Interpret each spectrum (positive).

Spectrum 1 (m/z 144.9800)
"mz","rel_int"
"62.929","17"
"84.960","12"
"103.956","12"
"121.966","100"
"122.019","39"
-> Likely inorganic or metal-containing ion. Eluted at 5.8 min.

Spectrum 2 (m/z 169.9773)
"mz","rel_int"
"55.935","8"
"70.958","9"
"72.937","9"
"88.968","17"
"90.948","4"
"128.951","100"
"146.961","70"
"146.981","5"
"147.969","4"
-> Likely inorganic or metal-containing ion. Eluted at 5.8 min.

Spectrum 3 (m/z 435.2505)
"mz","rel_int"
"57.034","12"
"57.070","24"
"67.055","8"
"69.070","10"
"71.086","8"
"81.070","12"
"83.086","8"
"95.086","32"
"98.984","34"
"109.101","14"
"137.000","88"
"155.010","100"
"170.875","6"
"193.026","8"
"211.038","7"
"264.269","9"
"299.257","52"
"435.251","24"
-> A weak lead: LPG 15:0, C21H43O9P, [M+H-2H2O]+. Eluted at 6.0 min.
Fragment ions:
- 57.034 = C3H5O+
- 57.070 = C4H9+
- 67.055 = C5H7+
- 69.070 = C5H9+
- 71.086 = C5H11+
- 81.070 = C6H9+
- 83.086 = C6H11+
- 95.086 = C7H11+
- 98.984 = H4O4P+
- 109.101 = C8H13+
- 137.000 = C3H6O4P+
- 155.010 = C3H8O5P+
- 193.026 = C6H10O5P+
- 299.257 = C18H35O3+
- 435.251 = C21H40O7P+ (precursor)

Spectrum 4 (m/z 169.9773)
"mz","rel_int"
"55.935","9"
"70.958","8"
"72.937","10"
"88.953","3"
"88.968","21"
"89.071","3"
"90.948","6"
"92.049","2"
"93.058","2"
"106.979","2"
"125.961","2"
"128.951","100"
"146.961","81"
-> Likely inorganic or metal-containing ion. Eluted at 6.2 min.

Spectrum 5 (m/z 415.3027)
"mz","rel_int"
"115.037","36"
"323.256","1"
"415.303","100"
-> Tentative composition C21H44NaO6+. Eluted at 6.4 min.
Fragment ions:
- 115.037 = C3H8NaO3+
- 415.303 = C21H44NaO6+ (precursor)

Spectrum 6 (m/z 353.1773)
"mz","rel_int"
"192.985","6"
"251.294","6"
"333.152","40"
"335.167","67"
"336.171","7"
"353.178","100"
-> Tentative composition C20H22FN4O+. Eluted at 6.5 min.
Fragment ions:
- 335.167 = C20H20FN4+
- 353.178 = C20H22FN4O+ (precursor)

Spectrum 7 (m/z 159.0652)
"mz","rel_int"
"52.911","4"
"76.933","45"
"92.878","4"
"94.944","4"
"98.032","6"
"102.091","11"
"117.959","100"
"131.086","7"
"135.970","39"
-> Likely inorganic or metal-containing ion. Eluted at 6.0 min.

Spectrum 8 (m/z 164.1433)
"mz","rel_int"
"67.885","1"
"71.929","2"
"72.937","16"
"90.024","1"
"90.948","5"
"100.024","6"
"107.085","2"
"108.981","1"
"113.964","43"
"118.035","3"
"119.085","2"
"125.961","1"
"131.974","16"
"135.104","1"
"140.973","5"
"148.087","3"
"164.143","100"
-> Likely inorganic or metal-containing ion. This scan alone may not settle the call. Eluted at 5.9 min.

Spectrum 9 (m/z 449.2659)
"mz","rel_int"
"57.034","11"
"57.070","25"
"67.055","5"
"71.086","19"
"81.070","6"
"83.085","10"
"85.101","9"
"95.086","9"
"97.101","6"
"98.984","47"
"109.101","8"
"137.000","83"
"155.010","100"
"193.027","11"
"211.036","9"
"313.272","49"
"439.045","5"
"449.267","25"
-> Tentative composition C22H42O7P+. Another ion of the same compound would help confirm this. Eluted at 6.4 min.
Fragment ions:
- 57.034 = C3H5O+
- 57.070 = C4H9+
- 67.055 = C5H7+
- 71.086 = C5H11+
- 81.070 = C6H9+
- 83.085 = C6H11+
- 85.101 = C6H13+
- 95.086 = C7H11+
- 97.101 = C7H13+
- 98.984 = H4O4P+
- 109.101 = C8H13+
- 137.000 = C3H6O4P+
- 155.010 = C3H8O5P+
- 193.027 = C6H10O5P+
- 211.036 = C6H12O6P+
- 449.267 = C22H42O7P+ (precursor)

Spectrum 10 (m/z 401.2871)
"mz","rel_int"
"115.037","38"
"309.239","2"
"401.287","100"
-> Tentative composition C20H42NaO6+. Eluted at 6.0 min.
Fragment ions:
- 115.037 = C3H8NaO3+
- 309.239 = C17H34NaO3+
- 401.287 = C20H42NaO6+ (precursor)

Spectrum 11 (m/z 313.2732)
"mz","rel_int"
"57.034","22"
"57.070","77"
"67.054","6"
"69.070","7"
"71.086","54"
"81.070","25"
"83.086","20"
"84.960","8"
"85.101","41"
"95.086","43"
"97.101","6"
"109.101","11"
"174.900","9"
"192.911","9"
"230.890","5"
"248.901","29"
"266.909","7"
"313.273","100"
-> Likely the lipid MG 16:0 (C19H38O4, [M+H-H2O]+). Eluted at 6.3 min.
Fragment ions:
- 57.034 = C3H5O+
- 57.070 = C4H9+
- 67.054 = C5H7+
- 69.070 = C5H9+
- 71.086 = C5H11+
- 81.070 = C6H9+
- 83.086 = C6H11+
- 85.101 = C6H13+
- 95.086 = C7H11+
- 97.101 = C7H13+
- 109.101 = C8H13+
- 313.273 = C19H37O3+ (precursor)

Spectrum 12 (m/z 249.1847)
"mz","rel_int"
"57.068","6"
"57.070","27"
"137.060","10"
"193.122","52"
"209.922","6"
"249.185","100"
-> C16H25O2+; most likely C16H24O2 as [M+H]+. No structure assigned. Eluted at 6.3 min.
Possible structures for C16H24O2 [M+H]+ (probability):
- 3',5'-Bis(tert-butyl)-4'-hydroxyacetophenone, CC(=O)c1cc(C(C)(C)C)c(O)c(C(C)(C)C)c1 0.35
- 7-tert-butyl-2,2,8-trimethyl-3,4-dihydrochromen-6-ol, Cc1c2c(cc(O)c1C(C)(C)C)CCC(C)(C)O2 0.06
- 4-tert-butyl-3-methoxy-2-(3-methylbut-2-enyl)phenol, COc1c(C(C)(C)C)ccc(O)c1CC=C(C)C 0.04
- other 0.55
Fragment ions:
- 57.070 = C4H9+
- 137.060 = C8H9O2+
- 193.122 = C12H17O2+
- 249.185 = C16H25O2+ (precursor)

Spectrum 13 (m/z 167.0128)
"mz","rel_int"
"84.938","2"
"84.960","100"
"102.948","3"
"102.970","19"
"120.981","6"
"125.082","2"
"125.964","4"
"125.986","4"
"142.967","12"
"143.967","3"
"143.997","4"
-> Likely inorganic or metal-containing ion. Eluted at 6.2 min.

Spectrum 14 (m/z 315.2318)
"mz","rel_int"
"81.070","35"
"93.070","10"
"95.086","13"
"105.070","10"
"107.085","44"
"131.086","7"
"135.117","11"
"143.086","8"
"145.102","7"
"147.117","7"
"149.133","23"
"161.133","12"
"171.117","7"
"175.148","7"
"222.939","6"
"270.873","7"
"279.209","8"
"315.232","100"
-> C21H31O2+; most likely C21H30O2 as [M+H]+. No structure assigned. Class: Steroids and steroid derivatives. Eluted at 6.5 min.
Possible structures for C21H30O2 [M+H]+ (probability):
- CC12CCC=CC1=CCC1C2CCC2(C)C(C(=O)CO)CCC12 0.25
- CC12CCC3C4CCCC=C4CCC3C1CCC21CCC(=O)O1 0.05
- CC12CC=CC=C1CCC1C2CCC2(C)C(CC(=O)O)CCC12 0.03
- CC(=O)C1=CC=C2C3CCC4CC(O)CCC4(C)C3CCC12C (in silico) 0.03
- other 0.64
Fragment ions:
- 81.070 = C6H9+
- 93.070 = C7H9+
- 95.086 = C7H11+
- 105.070 = C8H9+
- 107.085 = C8H11+
- 131.086 = C10H11+
- 135.117 = C10H15+
- 143.086 = C11H11+
- 145.102 = C11H13+
- 147.117 = C11H15+
- 149.133 = C11H17+
- 161.133 = C12H17+
- 171.117 = C13H15+
- 175.148 = C13H19+
- 315.232 = C21H31O2+ (precursor)

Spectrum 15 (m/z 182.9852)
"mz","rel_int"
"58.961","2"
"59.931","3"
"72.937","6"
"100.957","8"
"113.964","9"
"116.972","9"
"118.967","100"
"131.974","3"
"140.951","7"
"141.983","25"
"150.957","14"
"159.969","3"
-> Likely inorganic or metal-containing ion. Eluted at 5.9 min.

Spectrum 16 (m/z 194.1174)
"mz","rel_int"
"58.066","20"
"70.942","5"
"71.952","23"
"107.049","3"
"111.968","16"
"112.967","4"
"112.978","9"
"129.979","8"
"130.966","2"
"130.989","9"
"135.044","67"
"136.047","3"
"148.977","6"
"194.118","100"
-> C11H16NO2+; most likely C11H16NO2 as [M]+. No structure assigned. Eluted at 6.0 min.
Possible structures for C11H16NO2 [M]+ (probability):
- (4-carboxyphenyl)methyl-trimethylazanium, C[N+](C)(C)Cc1ccc(C(=O)O)cc1 0.48
- (3-carboxyphenyl)methyl-trimethylazanium, C[N+](C)(C)Cc1cccc(C(=O)O)c1 0.03
- other 0.49
Fragment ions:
- 58.066 = C3H8N+
- 107.049 = C7H7O+
- 135.044 = C8H7O2+
- 194.118 = C11H16NO2+ (precursor)

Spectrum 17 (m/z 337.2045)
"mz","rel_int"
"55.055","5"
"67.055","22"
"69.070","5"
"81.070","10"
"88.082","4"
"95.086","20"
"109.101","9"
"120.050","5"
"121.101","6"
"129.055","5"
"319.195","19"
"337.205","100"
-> Losses from the precursor: H2O to 319.195. Low-mass fragments fit 129.055 C6H9O3+, 121.101 C9H13+, 109.101 C8H13+, 95.086 C7H11+, 81.070 C6H9+, 69.070 C5H9+, 67.055 C5H7+, 55.055 C4H7+. Ranked ion formulas (unconfirmed): C16H33O5S+ (score 0.13, explains 88%). Eluted at 6.5 min.

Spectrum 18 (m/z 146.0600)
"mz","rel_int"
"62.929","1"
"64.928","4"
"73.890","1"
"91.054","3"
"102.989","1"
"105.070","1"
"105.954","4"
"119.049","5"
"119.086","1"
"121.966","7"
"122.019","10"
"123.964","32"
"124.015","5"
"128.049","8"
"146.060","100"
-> Ion formula C9H8NO+; adduct and structure open. Eluted at 5.9 min.

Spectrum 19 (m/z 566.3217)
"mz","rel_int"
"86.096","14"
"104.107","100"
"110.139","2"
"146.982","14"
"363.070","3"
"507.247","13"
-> A weak lead: LPC 20:4, C28H50NO7P, [M+Na]+. Eluted at 6.1 min.
Fragment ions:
- 86.096 = C5H12N+
- 104.107 = C5H14NO+
- 146.982 = C2H5NaO4P+
- 507.247 = C25H41NaO7P+

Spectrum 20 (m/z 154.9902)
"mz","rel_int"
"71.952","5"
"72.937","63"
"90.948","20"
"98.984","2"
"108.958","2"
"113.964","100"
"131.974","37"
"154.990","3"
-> Likely inorganic or metal-containing ion. Eluted at 6.2 min.

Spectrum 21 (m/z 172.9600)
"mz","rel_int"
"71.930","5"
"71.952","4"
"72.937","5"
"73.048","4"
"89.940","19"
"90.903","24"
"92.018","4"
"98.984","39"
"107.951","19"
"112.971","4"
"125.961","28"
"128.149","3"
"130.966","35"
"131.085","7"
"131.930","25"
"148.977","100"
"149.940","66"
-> Likely inorganic or metal-containing ion. Eluted at 6.3 min.

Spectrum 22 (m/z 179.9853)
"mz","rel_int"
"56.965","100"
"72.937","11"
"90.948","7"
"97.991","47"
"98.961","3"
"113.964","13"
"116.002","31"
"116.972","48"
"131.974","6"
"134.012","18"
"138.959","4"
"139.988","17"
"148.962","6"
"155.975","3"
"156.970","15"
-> Likely inorganic or metal-containing ion. Eluted at 6.5 min.

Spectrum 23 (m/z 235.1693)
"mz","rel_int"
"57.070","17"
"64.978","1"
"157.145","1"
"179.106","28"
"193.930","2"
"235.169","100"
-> C15H23O2+; most likely C15H22O2 as [M+H]+. No structure assigned. Eluted at 6.3 min.
Possible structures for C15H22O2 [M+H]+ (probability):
- 3,5-Ditert-butyl-4-hydroxybenzaldehyde, CC(C)(C)c1cc(C=O)cc(C(C)(C)C)c1O 0.32
- 3,5-Di-tert-butylsalicylaldehyde, CC(C)(C)c1cc(C=O)c(O)c(C(C)(C)C)c1 0.07
- butan-2-yl 4-tert-butylbenzoate, CCC(C)OC(=O)c1ccc(C(C)(C)C)cc1 0.07
- 2-methylpropyl 4-butylbenzoate, CCCCc1ccc(C(=O)OCC(C)C)cc1 0.04
- other 0.50
Fragment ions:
- 57.070 = C4H9+
- 179.106 = C11H15O2+
- 235.169 = C15H23O2+ (precursor)

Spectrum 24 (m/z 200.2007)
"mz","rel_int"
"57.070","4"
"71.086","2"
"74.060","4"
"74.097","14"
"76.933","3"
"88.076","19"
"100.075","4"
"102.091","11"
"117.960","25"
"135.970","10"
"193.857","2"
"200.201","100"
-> C12H26NO+; most likely C12H25NO as [M+H]+. No structure assigned. Class: Fatty Acyls. Eluted at 6.0 min.
Possible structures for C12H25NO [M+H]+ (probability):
- N,N-diethyloctanamide, CCCCCCCC(=O)N(CC)CC 0.09
- Dodecanamide, CCCCCCCCCCCC(N)=O 0.07
- other 0.84
Fragment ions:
- 57.070 = C4H9+
- 71.086 = C5H11+
- 74.060 = C3H8NO+
- 74.097 = C4H12N+
- 88.076 = C4H10NO+
- 100.075 = C5H10NO+
- 102.091 = C5H12NO+
- 200.201 = C12H26NO+ (precursor)

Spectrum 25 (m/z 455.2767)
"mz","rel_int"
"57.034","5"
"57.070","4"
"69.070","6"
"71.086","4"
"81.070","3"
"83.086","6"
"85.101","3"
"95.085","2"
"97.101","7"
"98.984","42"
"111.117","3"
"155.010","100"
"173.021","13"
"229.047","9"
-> A weak lead: LPG O-15:1, C21H43O8P, [M+H]+. Eluted at 6.2 min.
Fragment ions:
- 57.034 = C3H5O+
- 57.070 = C4H9+
- 69.070 = C5H9+
- 83.086 = C6H11+
- 97.101 = C7H13+
- 98.984 = H4O4P+
- 155.010 = C3H8O5P+
- 173.021 = C3H10O6P+
- 229.047 = C6H14O7P+

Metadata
Organism: Rattus
Instrument: Q Exactive
Preparation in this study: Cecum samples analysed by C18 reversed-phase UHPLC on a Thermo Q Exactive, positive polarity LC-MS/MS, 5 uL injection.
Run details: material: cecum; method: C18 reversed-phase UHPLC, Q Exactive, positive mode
Study: SEED - Rat Cecum
